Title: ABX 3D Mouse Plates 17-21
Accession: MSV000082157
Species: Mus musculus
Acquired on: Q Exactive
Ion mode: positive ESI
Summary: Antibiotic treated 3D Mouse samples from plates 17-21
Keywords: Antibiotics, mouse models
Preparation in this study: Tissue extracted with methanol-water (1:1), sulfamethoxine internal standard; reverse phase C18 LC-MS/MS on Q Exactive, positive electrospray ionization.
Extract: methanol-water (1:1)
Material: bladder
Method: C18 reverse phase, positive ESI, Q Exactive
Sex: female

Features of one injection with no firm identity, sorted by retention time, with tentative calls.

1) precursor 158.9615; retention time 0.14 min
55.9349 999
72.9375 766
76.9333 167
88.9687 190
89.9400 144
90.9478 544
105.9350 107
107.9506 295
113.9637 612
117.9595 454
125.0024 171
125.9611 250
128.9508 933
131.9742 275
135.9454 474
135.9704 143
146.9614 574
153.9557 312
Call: Likely inorganic or metal-containing ion. Estimated probability 0.80.

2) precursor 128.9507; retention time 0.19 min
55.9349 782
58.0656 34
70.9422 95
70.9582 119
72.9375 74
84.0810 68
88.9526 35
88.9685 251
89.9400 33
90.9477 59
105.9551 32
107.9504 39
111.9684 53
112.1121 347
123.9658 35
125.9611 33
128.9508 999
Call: Likely inorganic or metal-containing ion. Estimated probability 0.80.

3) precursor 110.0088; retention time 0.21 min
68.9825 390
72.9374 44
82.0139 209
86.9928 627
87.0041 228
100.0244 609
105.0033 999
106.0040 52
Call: Likely magnesium adduct ion: MgC3H4NO2+. Estimated probability 0.96.

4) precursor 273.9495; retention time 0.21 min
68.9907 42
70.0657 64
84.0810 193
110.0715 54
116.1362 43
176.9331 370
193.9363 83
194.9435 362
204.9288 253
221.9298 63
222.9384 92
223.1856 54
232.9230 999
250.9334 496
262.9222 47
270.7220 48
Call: Likely inorganic or metal-containing ion. Estimated probability 0.80.

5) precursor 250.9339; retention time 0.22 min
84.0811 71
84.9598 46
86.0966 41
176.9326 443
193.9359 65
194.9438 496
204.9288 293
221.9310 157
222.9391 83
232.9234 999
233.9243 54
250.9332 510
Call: Likely inorganic or metal-containing ion. Estimated probability 0.80.

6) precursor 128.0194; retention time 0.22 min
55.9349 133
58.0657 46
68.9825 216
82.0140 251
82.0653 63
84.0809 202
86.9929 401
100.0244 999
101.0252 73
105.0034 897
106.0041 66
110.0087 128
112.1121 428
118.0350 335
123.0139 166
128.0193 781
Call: Likely magnesium adduct ion: MgC3H6NO3+. Estimated probability 0.86.

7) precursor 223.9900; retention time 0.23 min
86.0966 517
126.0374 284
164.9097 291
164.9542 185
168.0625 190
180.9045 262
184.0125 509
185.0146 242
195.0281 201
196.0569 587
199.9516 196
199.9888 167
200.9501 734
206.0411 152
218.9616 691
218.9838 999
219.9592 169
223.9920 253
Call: Likely inorganic or metal-containing ion. This scan alone may not settle the call. Estimated probability 0.70.

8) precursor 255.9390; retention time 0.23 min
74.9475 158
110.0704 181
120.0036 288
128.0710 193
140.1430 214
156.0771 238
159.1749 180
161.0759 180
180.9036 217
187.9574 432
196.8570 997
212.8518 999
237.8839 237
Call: Likely inorganic or metal-containing ion. Estimated probability 0.80.

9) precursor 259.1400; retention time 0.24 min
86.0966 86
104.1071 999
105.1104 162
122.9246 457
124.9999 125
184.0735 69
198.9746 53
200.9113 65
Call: Tentative composition C10H19N4O4+. This ion alone may not settle the call. Estimated probability 0.53.
Peaks: 104.1071 C5H14NO+; 86.0966 C5H12N+

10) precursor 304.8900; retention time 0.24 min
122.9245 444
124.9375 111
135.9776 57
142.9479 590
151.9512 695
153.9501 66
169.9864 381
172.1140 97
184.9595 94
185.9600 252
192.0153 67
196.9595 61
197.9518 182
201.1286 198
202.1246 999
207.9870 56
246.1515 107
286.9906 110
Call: Likely inorganic or metal-containing ion. Estimated probability 0.80.

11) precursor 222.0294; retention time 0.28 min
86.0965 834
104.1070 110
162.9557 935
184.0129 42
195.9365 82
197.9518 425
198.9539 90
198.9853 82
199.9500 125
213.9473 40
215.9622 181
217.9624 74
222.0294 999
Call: [M+K]+ of C5H14NO4P; best candidate, uncertain: Phosphocholine, C[N+](C)(C)CCOP(=O)([O-])O. Likely class: Organic phosphoric acids and derivatives. Estimated probability 0.63.
Peaks: 222.0294 C5H14KNO4P+ precursor; 162.9557 C2H5KO4P+ loss of C3H9N; 104.1070 C5H14NO+; 86.0965 C5H12N+
Ranked candidates for C5H14NO4P [M+K]+: Phosphocholine, C[N+](C)(C)CCOP(=O)([O-])O: 0.63; none of these: 0.37

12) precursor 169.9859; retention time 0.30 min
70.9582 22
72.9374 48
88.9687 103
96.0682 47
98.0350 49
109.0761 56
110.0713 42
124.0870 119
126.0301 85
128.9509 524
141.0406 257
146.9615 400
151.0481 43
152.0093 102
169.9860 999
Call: Likely inorganic or metal-containing ion. This scan alone may not settle the call. Estimated probability 0.78.

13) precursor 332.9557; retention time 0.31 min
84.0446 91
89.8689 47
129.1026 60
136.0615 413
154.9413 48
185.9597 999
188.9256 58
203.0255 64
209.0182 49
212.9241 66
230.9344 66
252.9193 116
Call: Likely inorganic or metal-containing ion. Estimated probability 0.80.

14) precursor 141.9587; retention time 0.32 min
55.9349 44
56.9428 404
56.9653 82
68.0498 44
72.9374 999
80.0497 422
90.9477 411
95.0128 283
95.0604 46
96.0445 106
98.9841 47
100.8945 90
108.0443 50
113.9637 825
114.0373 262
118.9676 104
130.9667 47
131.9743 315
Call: Likely inorganic or metal-containing ion. Estimated probability 0.80.

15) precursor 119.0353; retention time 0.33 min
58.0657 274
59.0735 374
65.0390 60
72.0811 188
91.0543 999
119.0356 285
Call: Ion formula C5H3N4+; adduct and structure open. This ion alone may not settle the call.

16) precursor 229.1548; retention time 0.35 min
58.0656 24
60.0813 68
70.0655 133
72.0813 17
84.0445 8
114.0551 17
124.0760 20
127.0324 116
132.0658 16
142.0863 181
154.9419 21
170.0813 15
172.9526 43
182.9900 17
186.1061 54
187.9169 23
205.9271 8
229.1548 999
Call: Ion formula C11H21N2O3+; adduct and structure open. This scan alone may not settle the call. Estimated probability 0.97.
Peaks: 229.1548 C11H21N2O3+ precursor; 170.0813 C8H12NO3+ loss of C3H9N; 142.0863 C7H12NO2+ loss of C4H9NO; 132.0658 C5H10NO3+ loss of C6H11N; 124.0760 C7H10NO+; 114.0551 C5H8NO2+; 84.0445 C4H6NO+; 72.0813 C4H10N+; 70.0655 C4H8N+; 60.0813 C3H10N+; 58.0656 C3H8N+
Ranked candidates for C11H20N2O3 [M]+: Tmap, CC(C(=O)N1CCCC1C(=O)[O-])[N+](C)(C)C: 0.30; none of these: 0.70

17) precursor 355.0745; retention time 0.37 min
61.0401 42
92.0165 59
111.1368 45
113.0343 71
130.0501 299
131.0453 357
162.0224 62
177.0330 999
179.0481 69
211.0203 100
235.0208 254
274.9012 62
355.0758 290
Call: [M+H]+ of C10H18N4O6S2; probably Cys-Gly disulfide, NC(CSSCC(N)C(=O)NCC(=O)O)C(=O)NCC(=O)O or a near isomer. Likely class: Carboxylic acids and derivatives. Estimated probability 0.72.
Peaks: 355.0758 C10H19N4O6S2+ precursor; 235.0208 C7H11N2O3S2+; 211.0203 C5H11N2O3S2+; 179.0481 C5H11N2O3S+; 177.0330 C5H9N2O3S+; 162.0224 C5H8NO3S+; 131.0453 C4H7N2O3+; 130.0501 C5H8NO3+; 113.0343 C4H5N2O2+; 92.0165 C2H6NOS+
Ranked candidates for C10H18N4O6S2 [M+H]+: Cys-Gly disulfide, NC(CSSCC(N)C(=O)NCC(=O)O)C(=O)NCC(=O)O: 0.72; none of these: 0.28

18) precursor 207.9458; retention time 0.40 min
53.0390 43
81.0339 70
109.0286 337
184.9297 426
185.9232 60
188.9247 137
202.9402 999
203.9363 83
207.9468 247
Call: Likely inorganic or metal-containing ion. Estimated probability 0.80.

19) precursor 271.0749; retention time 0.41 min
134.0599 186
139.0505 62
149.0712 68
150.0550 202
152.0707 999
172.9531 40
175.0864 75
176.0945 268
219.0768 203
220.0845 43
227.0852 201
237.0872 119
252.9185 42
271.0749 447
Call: [M+H]+ of C11H14N2O4S; best candidate, uncertain: Cc1ncc(CO)c(C2NC(C(=O)O)CS2)c1O. Likely class: Carboxylic acids and derivatives. Estimated probability 0.55.
Peaks: 271.0749 C11H15N2O4S+ precursor; 237.0872 C11H13N2O4+ loss of H2S; 227.0852 C10H15N2O2S+ loss of CO2; 219.0768 C11H11N2O3+ loss of H4OS; 176.0945 C10H12N2O+•; 175.0864 C10H11N2O+ loss of CH4O3S; 152.0707 C8H10NO2+; 150.0550 C8H8NO2+; 149.0712 C8H9N2O+; 139.0505 C6H7N2O2+; 134.0599 C8H8NO+
Ranked candidates for C11H14N2O4S [M+H]+: Cc1ncc(CO)c(C2NC(C(=O)O)CS2)c1O: 0.55; Cc1ncc(CO)c(C=NC(CS)C(=O)O)c1O (in silico): 0.07; none of these: 0.38

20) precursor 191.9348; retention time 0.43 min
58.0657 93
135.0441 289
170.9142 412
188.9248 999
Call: Likely inorganic or metal-containing ion. This scan alone may not settle the call. Estimated probability 0.78.

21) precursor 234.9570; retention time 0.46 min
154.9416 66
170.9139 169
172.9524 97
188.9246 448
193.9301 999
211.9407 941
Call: Likely inorganic or metal-containing ion. Estimated probability 0.80.

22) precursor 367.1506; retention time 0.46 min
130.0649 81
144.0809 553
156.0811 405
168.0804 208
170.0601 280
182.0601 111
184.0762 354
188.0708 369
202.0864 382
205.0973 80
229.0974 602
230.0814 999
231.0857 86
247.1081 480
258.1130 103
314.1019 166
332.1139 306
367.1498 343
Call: Losses from the precursor: H2O + NH3 to 332.1139. Candidate ion formulas, none certain: C17H23N2O7+ 0.75. If right, neutral C17H22N2O7, [M+H]+. Assuming C17H23N2O7+: assigned ions: 332.1139 C17H18NO6+, 314.1019 C17H16NO5+, 258.1130 C15H16NO3+, 247.1081 C13H15N2O3+, 230.0814 C13H12NO3+, 229.0974 C13H13N2O2+, 205.0973 C11H13N2O2+, 202.0864 C12H12NO2+, 188.0708 C11H10NO2+, 184.0762 C12H10NO+, 182.0601 C12H8NO+, 170.0601 C11H8NO+, 168.0804 C12H10N+, 156.0811 C11H10N+, 144.0809 C10H10N+, 130.0649 C9H8N+.

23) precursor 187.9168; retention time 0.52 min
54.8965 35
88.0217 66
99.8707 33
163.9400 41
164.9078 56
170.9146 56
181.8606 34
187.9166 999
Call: Likely inorganic or metal-containing ion. This scan alone may not settle the call. Estimated probability 0.78.

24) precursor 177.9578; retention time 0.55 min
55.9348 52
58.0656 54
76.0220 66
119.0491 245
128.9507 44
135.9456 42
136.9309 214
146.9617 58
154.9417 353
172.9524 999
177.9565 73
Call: Likely inorganic or metal-containing ion. Estimated probability 0.80.

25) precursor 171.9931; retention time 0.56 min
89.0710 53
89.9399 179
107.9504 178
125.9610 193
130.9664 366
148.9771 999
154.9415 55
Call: Likely inorganic or metal-containing ion. Estimated probability 0.80.
